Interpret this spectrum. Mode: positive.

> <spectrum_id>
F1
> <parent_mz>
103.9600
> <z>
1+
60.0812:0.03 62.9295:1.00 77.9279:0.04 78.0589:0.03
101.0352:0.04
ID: Likely inorganic or metal-containing ion. A better scan would help confirm this. tR 10.9 min.

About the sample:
Mass spectrometer: Q Exactive
Run type: blank
Title: ABX 3D Mouse Plates 22-28
Tags: 3DMouse
